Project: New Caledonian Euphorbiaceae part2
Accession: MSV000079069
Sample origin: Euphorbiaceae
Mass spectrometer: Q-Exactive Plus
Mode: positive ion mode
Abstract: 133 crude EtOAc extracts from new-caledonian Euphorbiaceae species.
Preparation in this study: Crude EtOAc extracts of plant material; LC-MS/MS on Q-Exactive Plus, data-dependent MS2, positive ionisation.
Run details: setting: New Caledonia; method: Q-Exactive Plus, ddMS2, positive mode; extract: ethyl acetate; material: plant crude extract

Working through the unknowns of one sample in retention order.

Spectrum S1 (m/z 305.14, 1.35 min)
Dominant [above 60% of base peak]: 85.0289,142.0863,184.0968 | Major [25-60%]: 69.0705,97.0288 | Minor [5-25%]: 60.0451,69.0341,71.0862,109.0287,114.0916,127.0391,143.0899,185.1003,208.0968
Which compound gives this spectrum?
Small ions: 127.0391 C6H7O3+, 114.0916 C6H12NO+, 109.0287 C6H5O2+, 97.0288 C5H5O2+, 85.0289 C4H5O2+, 71.0862 C5H11+, 69.0705 C5H9+, 69.0341 C4H5O+, 60.0451 C2H6NO+.

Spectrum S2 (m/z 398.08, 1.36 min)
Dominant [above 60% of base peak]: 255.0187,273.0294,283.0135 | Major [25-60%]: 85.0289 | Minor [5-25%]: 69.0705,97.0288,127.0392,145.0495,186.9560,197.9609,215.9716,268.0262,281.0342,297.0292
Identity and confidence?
Small ions: 127.0392 C6H7O3+, 97.0288 C5H5O2+, 85.0289 C4H5O2+, 69.0705 C5H9+.

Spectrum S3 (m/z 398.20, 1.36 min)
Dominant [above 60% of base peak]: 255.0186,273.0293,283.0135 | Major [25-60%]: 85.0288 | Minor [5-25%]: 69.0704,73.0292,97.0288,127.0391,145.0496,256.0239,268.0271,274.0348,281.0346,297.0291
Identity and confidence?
Small ions: 127.0391 C6H7O3+, 97.0288 C5H5O2+, 85.0288 C4H5O2+, 69.0704 C5H9+.
